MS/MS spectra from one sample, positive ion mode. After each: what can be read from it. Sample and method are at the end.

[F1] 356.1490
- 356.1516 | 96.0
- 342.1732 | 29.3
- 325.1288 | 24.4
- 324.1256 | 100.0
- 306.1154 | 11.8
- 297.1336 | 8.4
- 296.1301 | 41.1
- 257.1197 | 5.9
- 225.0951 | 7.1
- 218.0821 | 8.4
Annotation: Ion formula probably C20H22NO5+. (p = 0.74). Retention 319 s.
Fragment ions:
356.1516 precursor
324.1256 C19H18NO4+ (loss of CH4O)
306.1154 C19H16NO3+ (loss of CH6O2)
296.1301 C18H18NO3+ (loss of C2H4O2)
218.0821 C12H12NO3+ (loss of C8H10O2)

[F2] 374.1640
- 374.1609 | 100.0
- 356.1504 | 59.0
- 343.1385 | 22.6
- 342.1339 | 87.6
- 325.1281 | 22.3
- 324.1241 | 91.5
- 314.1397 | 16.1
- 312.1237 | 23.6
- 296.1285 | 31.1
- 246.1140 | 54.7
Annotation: Ion C20H24NO6+, likely [M+H]+ of C20H23NO6; structure open. (p = 0.78). Retention 320 s.
Fragment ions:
374.1609 precursor
356.1504 C20H22NO5+ (loss of H2O)
342.1339 C19H20NO5+ (loss of CH4O)
324.1241 C19H18NO4+ (loss of CH6O2)
314.1397 C18H20NO4+ (loss of C2H4O2)
312.1237 C18H18NO4+ (loss of C2H6O2)
296.1285 C18H18NO3+ (loss of C2H6O3)
246.1140 C14H16NO3+ (loss of C6H8O3)

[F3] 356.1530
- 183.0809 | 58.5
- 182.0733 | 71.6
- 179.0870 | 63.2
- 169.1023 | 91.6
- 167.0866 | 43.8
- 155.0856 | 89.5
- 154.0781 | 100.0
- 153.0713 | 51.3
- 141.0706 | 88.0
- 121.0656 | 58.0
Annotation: Ion formula probably C20H22NO5+. This scan alone may not settle the call. (p = 0.72). Retention 320 s.
Fragment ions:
183.0809 C13H11O+ (loss of C7H11NO4)
179.0870 C14H11+ (loss of C6H11NO5)
169.1023 C13H13+ (loss of C7H9NO5)
167.0866 C13H11+ (loss of C7H11NO5)
155.0856 C12H11+
153.0713 C12H9+
141.0706 C11H9+
121.0656 C8H9O+

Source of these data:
Study organism: Fungi
Mass spectrometer: Xevo G2-S QTof
Extract: ethyl acetate (100%)
Medium: solid medium
Method: Xevo G2-S QTof, ESI positive, reverse phase C18
Material: fungal culture
Study: Fungi from Brazilian amazon - MMSRG
